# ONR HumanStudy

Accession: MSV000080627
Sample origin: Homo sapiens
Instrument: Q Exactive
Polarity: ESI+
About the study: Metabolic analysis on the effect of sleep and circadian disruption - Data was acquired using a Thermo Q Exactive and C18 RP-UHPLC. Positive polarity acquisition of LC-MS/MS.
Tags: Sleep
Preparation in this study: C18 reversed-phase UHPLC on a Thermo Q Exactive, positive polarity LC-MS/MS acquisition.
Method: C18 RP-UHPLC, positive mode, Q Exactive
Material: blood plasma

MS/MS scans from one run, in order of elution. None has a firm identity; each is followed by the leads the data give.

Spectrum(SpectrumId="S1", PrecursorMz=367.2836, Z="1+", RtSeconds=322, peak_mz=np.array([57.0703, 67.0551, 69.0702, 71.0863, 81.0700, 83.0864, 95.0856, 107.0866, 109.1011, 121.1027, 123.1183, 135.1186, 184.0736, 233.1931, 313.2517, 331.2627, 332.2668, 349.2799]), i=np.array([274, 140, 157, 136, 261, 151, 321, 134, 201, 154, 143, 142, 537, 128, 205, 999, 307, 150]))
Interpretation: Neutral losses: 2 H2O to 331.2627, 3 H2O to 313.2517. By mass alone: 109.1011 C8H13+, 95.0856 C7H11+, 83.0864 C6H11+, 81.0700 C6H9+, 71.0863 C5H11+, 69.0702 C5H9+, 67.0551 C5H7+, 57.0703 C4H9+. No confident formula. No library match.

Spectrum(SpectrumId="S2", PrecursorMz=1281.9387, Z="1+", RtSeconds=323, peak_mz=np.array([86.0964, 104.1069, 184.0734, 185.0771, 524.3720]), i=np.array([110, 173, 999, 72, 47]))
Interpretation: By mass alone: 104.1069 C5H14NO+, 86.0964 C5H12N+. No confident formula. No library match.

Spectrum(SpectrumId="S3", PrecursorMz=546.3531, Z="1+", RtSeconds=324, peak_mz=np.array([86.0964, 104.1069, 105.1103, 146.9818, 184.0733, 341.3051, 487.2796, 488.2831, 546.3537]), i=np.array([181, 999, 61, 149, 159, 57, 305, 100, 97]), ann=["C5H12N+", "C5H14NO+", "", "C2H5NaO4P+", "", "C21H41O3+", "C23H45NaO7P+ (C3H9N lost)", "", "C26H54NNaO7P+ precursor"])
Interpretation: Likely formula C26H54NO7P ([M+Na]+, ion C26H54NNaO7P+). Confidence 0.98.

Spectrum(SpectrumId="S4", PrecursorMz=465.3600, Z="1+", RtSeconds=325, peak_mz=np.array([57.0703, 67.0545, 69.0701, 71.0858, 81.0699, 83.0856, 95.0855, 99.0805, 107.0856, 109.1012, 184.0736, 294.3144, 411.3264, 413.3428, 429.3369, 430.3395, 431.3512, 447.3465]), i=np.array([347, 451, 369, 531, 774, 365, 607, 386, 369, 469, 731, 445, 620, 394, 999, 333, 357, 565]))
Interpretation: Neutral losses: 3 H2O to 411.3264. By mass alone: 109.1012 C8H13+, 107.0856 C8H11+, 95.0855 C7H11+, 83.0856 C6H11+, 81.0699 C6H9+, 71.0858 C5H11+, 69.0701 C5H9+, 67.0545 C5H7+, 57.0703 C4H9+. No confident formula. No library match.

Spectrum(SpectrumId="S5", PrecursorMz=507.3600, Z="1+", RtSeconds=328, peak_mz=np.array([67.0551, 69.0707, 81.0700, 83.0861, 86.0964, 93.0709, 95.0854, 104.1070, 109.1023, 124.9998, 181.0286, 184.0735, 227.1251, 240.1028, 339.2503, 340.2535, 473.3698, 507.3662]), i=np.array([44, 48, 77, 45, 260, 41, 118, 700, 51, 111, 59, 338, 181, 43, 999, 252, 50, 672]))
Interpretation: By mass alone: 104.1070 C5H14NO+, 95.0854 C7H11+, 86.0964 C5H12N+, 81.0700 C6H9+. No confident formula. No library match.

Spectrum(SpectrumId="S6", PrecursorMz=790.5700, Z="1+", RtSeconds=329, peak_mz=np.array([57.0703, 71.0857, 85.1011, 86.0964, 124.9998, 146.9817, 184.0733, 731.4963]), i=np.array([81, 77, 56, 257, 48, 182, 999, 42]), ann=["C4H9+", "C5H11+", "C6H13+", "C5H12N+", "", "C2H5NaO4P+", "", "C41H73NaO7P+ (C3H9N lost)"])
Interpretation: Best ion formula, uncertain: C44H82NNaO7P+. Likely class: Glycerophospholipids. Confidence 0.56.

Spectrum(SpectrumId="S7", PrecursorMz=828.5400, Z="1+", RtSeconds=330, peak_mz=np.array([86.0964, 125.0000, 146.9818, 184.0734, 645.4842, 646.4860, 647.4977]), i=np.array([457, 54, 543, 999, 105, 49, 53]), ann=["C5H12N+", "C2H6O4P+", "", "C5H15NO4P+", "", "", ""])
Interpretation: Best ion formula, uncertain: C44H79NO11P+. This scan alone may not settle the call. Confidence 0.72.
Chance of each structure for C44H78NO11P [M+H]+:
  CCCCCC=CCC1C(=CC2OC2CCCC(=O)OC(COC(=O)CCCCCCCCCCCCCCC)COP(=O)([O-])OCC[N+](C)(C)C)C(=O)CC1O, p=29%
  CCCCCCCCCCCCCCCC(=O)OCC(COP(=O)([O-])OCC[N+](C)(C)C)OC(=O)CCCC=CCC1OC1C=C1C(=O)CC(O)C1CCCCC, p=3%
  other, p=68%

Spectrum(SpectrumId="S8", PrecursorMz=574.3950, Z="1+", RtSeconds=330, peak_mz=np.array([57.0703, 71.0857, 73.0286, 81.0698, 85.1011, 87.0449, 89.0596, 95.0854, 121.0648, 133.0859, 147.0823, 165.0910, 177.1125, 184.0735, 209.1171, 247.2050, 291.2310, 403.2324]), i=np.array([195, 357, 999, 80, 214, 77, 584, 128, 290, 373, 99, 184, 98, 82, 90, 161, 264, 95]), ann=["C4H9+", "C5H11+", "C3H5O2+", "C6H9+", "C6H13+", "C4H7O2+", "C4H9O2+", "C7H11+", "C8H9O+", "C6H13O3+", "", "C10H13O2+", "C8H17O4+", "", "C12H17O3+", "C17H27O+", "C19H31O2+", "C20H35O8+"])
Interpretation: Tentatively CCCCCCCCCc1ccc(OCCOCCOCCOCCOCCOCCOCCC(=O)O)cc1 or a related isomer (C30H52O9, [M+NH4]+). Confidence 0.52.
Chance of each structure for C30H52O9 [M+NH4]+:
  CCCCCCCCCc1ccc(OCCOCCOCCOCCOCCOCCOCCC(=O)O)cc1, p=21%
  CCCCCCCCCc1ccc(OCCOCCOCCOCCOCCOCCOCCOC=O)cc1 (in silico), p=5%
  other, p=74%
